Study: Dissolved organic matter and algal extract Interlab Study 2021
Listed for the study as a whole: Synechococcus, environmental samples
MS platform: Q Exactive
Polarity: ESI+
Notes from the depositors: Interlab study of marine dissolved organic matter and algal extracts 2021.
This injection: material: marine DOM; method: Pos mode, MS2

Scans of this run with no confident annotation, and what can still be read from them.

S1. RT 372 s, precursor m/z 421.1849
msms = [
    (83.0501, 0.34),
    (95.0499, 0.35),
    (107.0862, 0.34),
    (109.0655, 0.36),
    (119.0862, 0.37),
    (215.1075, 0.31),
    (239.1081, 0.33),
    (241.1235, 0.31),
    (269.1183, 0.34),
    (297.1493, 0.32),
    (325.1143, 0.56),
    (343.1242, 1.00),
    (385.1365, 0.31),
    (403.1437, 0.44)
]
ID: Mass differences fit C6H12O6 to 241.1235. Low-mass fragments fit 119.0862 C9H11+, 109.0655 C7H9O+, 107.0862 C8H11+, 95.0499 C6H7O+, 83.0501 C5H7O+.

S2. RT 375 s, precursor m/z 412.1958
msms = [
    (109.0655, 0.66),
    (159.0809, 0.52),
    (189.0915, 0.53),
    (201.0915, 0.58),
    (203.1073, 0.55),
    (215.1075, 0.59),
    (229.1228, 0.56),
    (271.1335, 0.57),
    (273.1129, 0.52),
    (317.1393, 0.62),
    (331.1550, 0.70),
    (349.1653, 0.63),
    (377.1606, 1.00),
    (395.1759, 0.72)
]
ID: Best ion formula, uncertain: C20H30NO8+.
Peaks:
- 377.1606 C20H25O7+
- 349.1653 C19H25O6+
- 331.1550 C19H23O5+
- 317.1393 C18H21O5+
- 271.1335 C17H19O3+
- 229.1228 C15H17O2+
- 215.1075 C14H15O2+
- 203.1073 C13H15O2+
- 201.0915 C13H13O2+
- 189.0915 C12H13O2+
- 159.0809 C11H11O+
- 109.0655 C7H9O+

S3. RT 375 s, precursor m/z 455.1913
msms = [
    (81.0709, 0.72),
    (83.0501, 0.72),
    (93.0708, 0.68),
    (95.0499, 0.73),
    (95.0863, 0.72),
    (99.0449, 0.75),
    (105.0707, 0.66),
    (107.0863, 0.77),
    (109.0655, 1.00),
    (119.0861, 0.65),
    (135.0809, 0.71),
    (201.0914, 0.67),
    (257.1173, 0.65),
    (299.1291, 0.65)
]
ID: Likely formula C22H30O10 ([M+H]+, ion C22H31O10+).
Peaks:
- 201.0914 C13H13O2+
- 119.0861 C9H11+
- 109.0655 C7H9O+
- 107.0863 C8H11+
- 105.0707 C8H9+
- 99.0449 C5H7O2+
- 95.0863 C7H11+
- 95.0499 C6H7O+
- 93.0708 C7H9+
- 83.0501 C5H7O+
- 81.0709 C6H9+

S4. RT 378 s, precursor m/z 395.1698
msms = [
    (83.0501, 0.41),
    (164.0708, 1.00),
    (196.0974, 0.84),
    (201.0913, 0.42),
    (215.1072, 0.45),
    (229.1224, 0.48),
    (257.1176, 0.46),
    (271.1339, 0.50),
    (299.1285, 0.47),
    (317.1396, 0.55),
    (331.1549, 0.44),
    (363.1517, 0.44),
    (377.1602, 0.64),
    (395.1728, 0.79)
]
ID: Likely formula C20H26O8 ([M+H]+, ion C20H27O8+).
Peaks:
- 395.1728 C20H27O8+ precursor
- 377.1602 C20H25O7+
- 331.1549 C19H23O5+
- 317.1396 C18H21O5+
- 299.1285 C18H19O4+
- 271.1339 C17H19O3+
- 257.1176 C16H17O3+
- 215.1072 C14H15O2+
- 201.0913 C13H13O2+
- 83.0501 C5H7O+

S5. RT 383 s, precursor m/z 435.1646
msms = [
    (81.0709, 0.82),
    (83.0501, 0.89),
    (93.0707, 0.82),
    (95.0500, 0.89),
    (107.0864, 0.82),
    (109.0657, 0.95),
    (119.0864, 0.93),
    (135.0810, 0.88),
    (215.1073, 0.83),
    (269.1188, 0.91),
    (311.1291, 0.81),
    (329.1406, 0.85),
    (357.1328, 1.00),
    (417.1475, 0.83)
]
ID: Likely formula C22H26O9 ([M+H]+, ion C22H27O9+).
Peaks:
- 329.1406 C19H21O5+
- 311.1291 C19H19O4+
- 269.1188 C17H17O3+
- 215.1073 C14H15O2+
- 119.0864 C9H11+
- 109.0657 C7H9O+
- 107.0864 C8H11+
- 95.0500 C6H7O+
- 93.0707 C7H9+
- 83.0501 C5H7O+
- 81.0709 C6H9+

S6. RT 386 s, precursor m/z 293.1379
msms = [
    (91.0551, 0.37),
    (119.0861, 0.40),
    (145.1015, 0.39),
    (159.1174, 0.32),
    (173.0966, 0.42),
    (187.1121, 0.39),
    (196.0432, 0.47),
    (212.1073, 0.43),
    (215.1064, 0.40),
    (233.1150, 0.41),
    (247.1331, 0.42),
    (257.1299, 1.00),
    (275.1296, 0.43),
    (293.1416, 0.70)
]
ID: Mass differences fit H2O to 275.1296, CH2O2 to 247.1331. Low-mass fragments fit 159.1174 C12H15+, 119.0861 C9H11+, 91.0551 C7H7+. Often a marker: 91.0551 (benzyl or tropylium); isomers are possible.

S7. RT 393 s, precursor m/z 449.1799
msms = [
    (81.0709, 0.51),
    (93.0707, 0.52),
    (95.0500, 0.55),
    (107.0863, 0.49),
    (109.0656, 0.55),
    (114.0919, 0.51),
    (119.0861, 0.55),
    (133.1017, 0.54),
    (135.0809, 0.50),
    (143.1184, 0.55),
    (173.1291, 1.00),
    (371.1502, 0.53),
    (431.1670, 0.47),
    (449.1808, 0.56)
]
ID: Likely formula C23H28O9 ([M+H]+, ion C23H29O9+).
Peaks:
- 449.1808 C23H29O9+ precursor
- 371.1502 C21H23O6+
- 119.0861 C9H11+
- 109.0656 C7H9O+
- 107.0863 C8H11+
- 95.0500 C6H7O+
- 93.0707 C7H9+
- 81.0709 C6H9+

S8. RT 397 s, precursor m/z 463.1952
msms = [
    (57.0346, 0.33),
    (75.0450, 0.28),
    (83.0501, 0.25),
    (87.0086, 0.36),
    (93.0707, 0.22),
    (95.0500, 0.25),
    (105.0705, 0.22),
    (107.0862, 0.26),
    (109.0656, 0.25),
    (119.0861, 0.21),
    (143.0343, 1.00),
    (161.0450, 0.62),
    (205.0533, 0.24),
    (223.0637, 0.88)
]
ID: Composition C24H31O9+; not identified further. This scan alone may not settle the call.
Peaks:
- 161.0450 C6H9O5+
- 143.0343 C6H7O4+
- 119.0861 C9H11+
- 109.0656 C7H9O+
- 107.0862 C8H11+
- 105.0705 C8H9+
- 95.0500 C6H7O+
- 93.0707 C7H9+
- 87.0086 C3H3O3+
- 83.0501 C5H7O+
- 75.0450 C3H7O2+
- 57.0346 C3H5O+

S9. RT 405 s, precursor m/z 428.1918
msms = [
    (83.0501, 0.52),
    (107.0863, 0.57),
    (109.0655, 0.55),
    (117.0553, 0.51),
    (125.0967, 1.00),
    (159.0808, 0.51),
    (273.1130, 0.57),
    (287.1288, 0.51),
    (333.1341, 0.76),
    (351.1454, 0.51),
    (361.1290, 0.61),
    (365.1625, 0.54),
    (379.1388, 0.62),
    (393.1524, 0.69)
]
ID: Likely calcium adduct ion: CaC14H34N3O9+.

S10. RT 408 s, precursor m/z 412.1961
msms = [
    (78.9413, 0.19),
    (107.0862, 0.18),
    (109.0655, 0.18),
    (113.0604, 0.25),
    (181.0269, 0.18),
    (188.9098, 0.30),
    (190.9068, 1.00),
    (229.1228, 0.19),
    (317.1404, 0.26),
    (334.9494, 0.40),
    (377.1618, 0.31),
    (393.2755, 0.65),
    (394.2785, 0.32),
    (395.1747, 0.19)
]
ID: Likely formula C20H26O8 ([M+NH4]+, ion C20H30NO8+).
Peaks:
- 377.1618 C20H25O7+
- 317.1404 C18H21O5+
- 229.1228 C15H17O2+
- 113.0604 C6H9O2+
- 109.0655 C7H9O+
- 107.0862 C8H11+

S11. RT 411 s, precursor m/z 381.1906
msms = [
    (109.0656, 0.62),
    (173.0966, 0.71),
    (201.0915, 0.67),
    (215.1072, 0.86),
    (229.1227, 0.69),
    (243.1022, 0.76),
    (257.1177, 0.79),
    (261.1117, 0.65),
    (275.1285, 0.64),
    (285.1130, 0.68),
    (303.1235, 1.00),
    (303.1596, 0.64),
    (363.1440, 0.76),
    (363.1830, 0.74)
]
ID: Likely formula C20H28O7 ([M+H]+, ion C20H29O7+).
Peaks:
- 363.1830 C20H27O6+
- 303.1596 C18H23O4+
- 303.1235 C17H19O5+
- 285.1130 C17H17O4+
- 275.1285 C16H19O4+
- 229.1227 C15H17O2+
- 215.1072 C14H15O2+
- 201.0915 C13H13O2+
- 173.0966 C12H13O+
- 109.0656 C7H9O+

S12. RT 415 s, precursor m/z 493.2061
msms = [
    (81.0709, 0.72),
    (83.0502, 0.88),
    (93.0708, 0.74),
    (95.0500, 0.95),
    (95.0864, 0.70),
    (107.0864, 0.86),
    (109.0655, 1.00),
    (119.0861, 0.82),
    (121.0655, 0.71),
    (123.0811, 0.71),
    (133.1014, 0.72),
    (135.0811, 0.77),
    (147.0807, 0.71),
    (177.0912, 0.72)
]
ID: Likely formula C25H32O10 ([M+H]+, ion C25H33O10+).
Peaks:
- 177.0912 C11H13O2+
- 147.0807 C10H11O+
- 121.0655 C8H9O+
- 119.0861 C9H11+
- 109.0655 C7H9O+
- 107.0864 C8H11+
- 95.0864 C7H11+
- 95.0500 C6H7O+
- 93.0708 C7H9+
- 83.0502 C5H7O+
- 81.0709 C6H9+

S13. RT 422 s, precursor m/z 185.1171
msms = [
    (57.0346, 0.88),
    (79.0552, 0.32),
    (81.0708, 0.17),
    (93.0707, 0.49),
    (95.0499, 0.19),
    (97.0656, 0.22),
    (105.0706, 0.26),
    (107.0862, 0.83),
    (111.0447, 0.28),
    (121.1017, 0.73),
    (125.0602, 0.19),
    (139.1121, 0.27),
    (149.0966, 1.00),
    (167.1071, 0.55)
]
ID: Likely formula C10H16O3 ([M+H]+, ion C10H17O3+).
Peaks:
- 167.1071 C10H15O2+
- 149.0966 C10H13O+
- 139.1121 C9H15O+
- 125.0602 C7H9O2+
- 111.0447 C6H7O2+
- 107.0862 C8H11+
- 105.0706 C8H9+
- 97.0656 C6H9O+
- 95.0499 C6H7O+
- 93.0707 C7H9+
- 81.0708 C6H9+
- 79.0552 C6H7+
- 57.0346 C3H5O+

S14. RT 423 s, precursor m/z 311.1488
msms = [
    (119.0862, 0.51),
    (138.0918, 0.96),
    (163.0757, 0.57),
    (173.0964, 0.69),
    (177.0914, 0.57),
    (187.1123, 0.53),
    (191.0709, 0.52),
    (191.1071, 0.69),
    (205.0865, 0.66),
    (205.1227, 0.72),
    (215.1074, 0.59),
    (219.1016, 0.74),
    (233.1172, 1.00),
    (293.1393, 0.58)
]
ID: Likely formula C16H22O6 ([M+H]+, ion C16H23O6+).
Peaks:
- 293.1393 C16H21O5+
- 215.1074 C14H15O2+
- 205.1227 C13H17O2+
- 205.0865 C12H13O3+
- 191.1071 C12H15O2+
- 191.0709 C11H11O3+
- 187.1123 C13H15O+
- 177.0914 C11H13O2+
- 173.0964 C12H13O+
- 163.0757 C10H11O2+
- 119.0862 C9H11+

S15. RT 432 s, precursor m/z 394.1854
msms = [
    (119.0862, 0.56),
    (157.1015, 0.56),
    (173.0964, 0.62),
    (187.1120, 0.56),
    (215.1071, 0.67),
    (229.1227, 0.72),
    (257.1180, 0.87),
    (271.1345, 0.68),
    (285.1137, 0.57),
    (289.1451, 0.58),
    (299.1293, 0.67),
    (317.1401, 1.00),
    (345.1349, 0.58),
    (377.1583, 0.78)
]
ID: Best ion formula, uncertain: C20H28NO7+.
Peaks:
- 345.1349 C19H21O6+
- 317.1401 C18H21O5+
- 299.1293 C18H19O4+
- 289.1451 C17H21O4+
- 285.1137 C17H17O4+
- 271.1345 C17H19O3+
- 257.1180 C16H17O3+
- 229.1227 C15H17O2+
- 215.1071 C14H15O2+
- 187.1120 C13H15O+
- 173.0964 C12H13O+
- 157.1015 C12H13+
- 119.0862 C9H11+

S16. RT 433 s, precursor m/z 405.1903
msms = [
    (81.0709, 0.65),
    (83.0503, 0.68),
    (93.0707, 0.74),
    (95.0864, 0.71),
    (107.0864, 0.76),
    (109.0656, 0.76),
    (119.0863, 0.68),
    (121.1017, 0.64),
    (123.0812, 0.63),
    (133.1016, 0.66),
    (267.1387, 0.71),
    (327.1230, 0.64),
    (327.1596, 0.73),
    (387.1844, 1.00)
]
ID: Likely formula C22H28O7 ([M+H]+, ion C22H29O7+).
Peaks:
- 327.1596 C20H23O4+
- 327.1230 C19H19O5+
- 267.1387 C18H19O2+
- 119.0863 C9H11+
- 109.0656 C7H9O+
- 107.0864 C8H11+
- 95.0864 C7H11+
- 93.0707 C7H9+
- 83.0503 C5H7O+
- 81.0709 C6H9+

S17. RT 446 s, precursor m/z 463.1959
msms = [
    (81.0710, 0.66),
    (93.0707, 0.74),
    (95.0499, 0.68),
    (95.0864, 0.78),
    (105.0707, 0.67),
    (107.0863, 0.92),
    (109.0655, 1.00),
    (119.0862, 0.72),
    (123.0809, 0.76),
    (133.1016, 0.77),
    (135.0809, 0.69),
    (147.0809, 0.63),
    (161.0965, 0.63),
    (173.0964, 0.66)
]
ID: Likely formula C24H30O9 ([M+H]+, ion C24H31O9+).
Peaks:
- 173.0964 C12H13O+
- 161.0965 C11H13O+
- 147.0809 C10H11O+
- 119.0862 C9H11+
- 109.0655 C7H9O+
- 107.0863 C8H11+
- 105.0707 C8H9+
- 95.0864 C7H11+
- 95.0499 C6H7O+
- 93.0707 C7H9+
- 81.0710 C6H9+

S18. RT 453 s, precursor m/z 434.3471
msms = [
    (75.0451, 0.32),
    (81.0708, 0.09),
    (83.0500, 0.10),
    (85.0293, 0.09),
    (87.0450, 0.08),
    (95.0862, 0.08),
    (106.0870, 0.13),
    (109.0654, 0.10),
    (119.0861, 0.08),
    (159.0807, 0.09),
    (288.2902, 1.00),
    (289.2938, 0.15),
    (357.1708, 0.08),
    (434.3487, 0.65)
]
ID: Ranked ion formulas (unconfirmed): C23H48NO6+ (82% of fragment height). Under C23H48NO6+: peaks explained: 288.2902 C17H38NO2+, 159.0807 C11H11O+, 119.0861 C9H11+, 109.0654 C7H9O+, 95.0862 C7H11+, 87.0450 C4H7O2+, 85.0293 C4H5O2+, 83.0500 C5H7O+, 81.0708 C6H9+, 75.0451 C3H7O2+. Mass differences fit C6H10O4 to 288.2902.

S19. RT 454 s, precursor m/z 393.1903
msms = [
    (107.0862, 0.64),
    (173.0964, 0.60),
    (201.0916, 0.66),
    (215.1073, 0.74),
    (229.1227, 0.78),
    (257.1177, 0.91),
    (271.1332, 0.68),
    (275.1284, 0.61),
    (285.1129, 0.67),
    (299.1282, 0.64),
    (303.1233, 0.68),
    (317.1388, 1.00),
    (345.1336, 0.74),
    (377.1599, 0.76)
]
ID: Best ion formula, uncertain: C21H29O7+.
Peaks:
- 377.1599 C20H25O7+
- 345.1336 C19H21O6+
- 317.1388 C18H21O5+
- 303.1233 C17H19O5+
- 299.1282 C18H19O4+
- 275.1284 C16H19O4+
- 271.1332 C17H19O3+
- 257.1177 C16H17O3+
- 229.1227 C15H17O2+
- 215.1073 C14H15O2+
- 201.0916 C13H13O2+
- 173.0964 C12H13O+
- 107.0862 C8H11+

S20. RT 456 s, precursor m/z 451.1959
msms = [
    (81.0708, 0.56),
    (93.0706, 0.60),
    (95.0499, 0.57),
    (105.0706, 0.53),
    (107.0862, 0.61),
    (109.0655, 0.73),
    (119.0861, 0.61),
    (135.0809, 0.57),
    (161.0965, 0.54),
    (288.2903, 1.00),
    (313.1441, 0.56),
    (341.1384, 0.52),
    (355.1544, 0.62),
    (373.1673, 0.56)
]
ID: Likely formula C23H30O9 ([M+H]+, ion C23H31O9+).
Peaks:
- 373.1673 C21H25O6+
- 355.1544 C21H23O5+
- 313.1441 C19H21O4+
- 161.0965 C11H13O+
- 119.0861 C9H11+
- 109.0655 C7H9O+
- 107.0862 C8H11+
- 105.0706 C8H9+
- 95.0499 C6H7O+
- 93.0706 C7H9+
- 81.0708 C6H9+

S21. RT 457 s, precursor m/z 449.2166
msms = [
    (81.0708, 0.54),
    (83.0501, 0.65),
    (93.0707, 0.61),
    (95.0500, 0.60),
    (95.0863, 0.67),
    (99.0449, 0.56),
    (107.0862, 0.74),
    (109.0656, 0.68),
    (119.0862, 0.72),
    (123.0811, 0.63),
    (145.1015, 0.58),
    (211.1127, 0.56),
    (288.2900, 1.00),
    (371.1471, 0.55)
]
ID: Likely formula C24H32O8 ([M+H]+, ion C24H33O8+).
Peaks:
- 211.1127 C15H15O+
- 119.0862 C9H11+
- 109.0656 C7H9O+
- 107.0862 C8H11+
- 99.0449 C5H7O2+
- 95.0863 C7H11+
- 95.0500 C6H7O+
- 93.0707 C7H9+
- 83.0501 C5H7O+
- 81.0708 C6H9+

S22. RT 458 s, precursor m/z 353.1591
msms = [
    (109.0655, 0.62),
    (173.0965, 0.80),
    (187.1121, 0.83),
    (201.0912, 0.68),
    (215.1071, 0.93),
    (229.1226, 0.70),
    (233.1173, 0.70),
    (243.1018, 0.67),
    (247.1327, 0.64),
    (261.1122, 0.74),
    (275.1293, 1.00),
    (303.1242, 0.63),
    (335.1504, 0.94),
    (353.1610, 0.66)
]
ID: Likely formula C18H24O7 ([M+H]+, ion C18H25O7+).
Peaks:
- 353.1610 C18H25O7+ precursor
- 335.1504 C18H23O6+
- 303.1242 C17H19O5+
- 275.1293 C16H19O4+
- 243.1018 C15H15O3+
- 229.1226 C15H17O2+
- 215.1071 C14H15O2+
- 201.0912 C13H13O2+
- 187.1121 C13H15O+
- 173.0965 C12H13O+
- 109.0655 C7H9O+

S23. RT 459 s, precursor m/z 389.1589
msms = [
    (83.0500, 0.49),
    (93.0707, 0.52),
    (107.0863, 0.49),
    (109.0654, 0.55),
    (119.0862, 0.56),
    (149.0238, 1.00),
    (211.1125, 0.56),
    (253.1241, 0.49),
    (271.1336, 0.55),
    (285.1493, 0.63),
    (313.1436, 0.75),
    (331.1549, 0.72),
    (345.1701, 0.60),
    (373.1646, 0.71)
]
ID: Best ion formula, uncertain: C21H25O7+.
Peaks:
- 345.1701 C20H25O5+
- 331.1549 C19H23O5+
- 313.1436 C19H21O4+
- 285.1493 C18H21O3+
- 271.1336 C17H19O3+
- 253.1241 C17H17O2+
- 211.1125 C15H15O+
- 149.0238 C8H5O3+
- 119.0862 C9H11+
- 109.0654 C7H9O+
- 107.0863 C8H11+
- 93.0707 C7H9+
- 83.0500 C5H7O+

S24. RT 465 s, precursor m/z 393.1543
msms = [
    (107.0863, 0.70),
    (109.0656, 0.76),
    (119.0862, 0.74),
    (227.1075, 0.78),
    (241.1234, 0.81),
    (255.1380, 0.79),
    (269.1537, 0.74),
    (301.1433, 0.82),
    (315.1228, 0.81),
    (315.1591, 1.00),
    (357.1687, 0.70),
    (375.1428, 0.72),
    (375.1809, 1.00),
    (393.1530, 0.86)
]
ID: Composition C20H25O8+; not identified further.
Peaks:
- 393.1530 C20H25O8+ precursor
- 269.1537 C18H21O2+
- 241.1234 C16H17O2+
- 227.1075 C15H15O2+
- 119.0862 C9H11+
- 109.0656 C7H9O+
- 107.0863 C8H11+

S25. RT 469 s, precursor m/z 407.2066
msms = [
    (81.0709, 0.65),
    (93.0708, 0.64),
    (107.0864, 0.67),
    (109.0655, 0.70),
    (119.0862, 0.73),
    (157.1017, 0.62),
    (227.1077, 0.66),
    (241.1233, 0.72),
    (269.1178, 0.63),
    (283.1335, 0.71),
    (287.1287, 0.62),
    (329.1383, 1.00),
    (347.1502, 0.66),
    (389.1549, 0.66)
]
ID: Likely formula C22H30O7 ([M+H]+, ion C22H31O7+).
Peaks:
- 347.1502 C19H23O6+
- 287.1287 C17H19O4+
- 241.1233 C16H17O2+
- 227.1077 C15H15O2+
- 157.1017 C12H13+
- 119.0862 C9H11+
- 109.0655 C7H9O+
- 107.0864 C8H11+
- 93.0708 C7H9+
- 81.0709 C6H9+

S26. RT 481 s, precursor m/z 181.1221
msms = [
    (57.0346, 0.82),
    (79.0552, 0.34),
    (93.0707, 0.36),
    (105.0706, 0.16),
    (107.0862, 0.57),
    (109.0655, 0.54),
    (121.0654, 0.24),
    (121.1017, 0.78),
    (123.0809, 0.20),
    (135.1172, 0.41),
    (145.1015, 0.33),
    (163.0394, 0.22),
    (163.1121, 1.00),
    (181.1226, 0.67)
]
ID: Likely formula C11H16O2 ([M+H]+, ion C11H17O2+).
Peaks:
- 181.1226 C11H17O2+ precursor
- 163.1121 C11H15O+
- 135.1172 C10H15+
- 121.0654 C8H9O+
- 109.0655 C7H9O+
- 107.0862 C8H11+
- 105.0706 C8H9+
- 93.0707 C7H9+
- 79.0552 C6H7+
- 57.0346 C3H5O+

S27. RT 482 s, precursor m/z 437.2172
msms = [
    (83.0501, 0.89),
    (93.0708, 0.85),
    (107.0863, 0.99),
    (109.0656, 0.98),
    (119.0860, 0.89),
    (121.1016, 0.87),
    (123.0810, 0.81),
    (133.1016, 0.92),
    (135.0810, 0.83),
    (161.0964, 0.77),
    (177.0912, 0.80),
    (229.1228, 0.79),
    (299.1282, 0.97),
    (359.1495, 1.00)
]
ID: Likely formula C23H32O8 ([M+H]+, ion C23H33O8+).
Peaks:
- 359.1495 C20H23O6+
- 229.1228 C15H17O2+
- 177.0912 C11H13O2+
- 161.0964 C11H13O+
- 119.0860 C9H11+
- 109.0656 C7H9O+
- 107.0863 C8H11+
- 93.0708 C7H9+
- 83.0501 C5H7O+

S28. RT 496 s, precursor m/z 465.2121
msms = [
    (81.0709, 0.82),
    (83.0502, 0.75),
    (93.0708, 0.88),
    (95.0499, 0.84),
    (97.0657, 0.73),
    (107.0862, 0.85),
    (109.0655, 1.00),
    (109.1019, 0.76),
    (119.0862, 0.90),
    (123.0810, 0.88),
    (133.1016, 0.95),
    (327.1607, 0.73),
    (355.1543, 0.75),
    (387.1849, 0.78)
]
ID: Likely formula C24H32O9 ([M+H]+, ion C24H33O9+).
Peaks:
- 355.1543 C21H23O5+
- 327.1607 C20H23O4+
- 119.0862 C9H11+
- 109.1019 C8H13+
- 109.0655 C7H9O+
- 107.0862 C8H11+
- 97.0657 C6H9O+
- 95.0499 C6H7O+
- 93.0708 C7H9+
- 83.0502 C5H7O+
- 81.0709 C6H9+

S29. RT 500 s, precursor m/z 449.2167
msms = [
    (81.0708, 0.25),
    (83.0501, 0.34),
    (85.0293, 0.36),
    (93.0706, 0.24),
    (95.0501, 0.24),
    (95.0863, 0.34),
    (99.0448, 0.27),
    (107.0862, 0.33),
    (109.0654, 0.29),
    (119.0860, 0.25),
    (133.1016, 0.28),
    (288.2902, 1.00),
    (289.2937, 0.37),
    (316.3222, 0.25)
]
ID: Likely formula C24H32O8 ([M+H]+, ion C24H33O8+).
Peaks:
- 119.0860 C9H11+
- 109.0654 C7H9O+
- 107.0862 C8H11+
- 99.0448 C5H7O2+
- 95.0863 C7H11+
- 95.0501 C6H7O+
- 93.0706 C7H9+
- 85.0293 C4H5O2+
- 83.0501 C5H7O+
- 81.0708 C6H9+
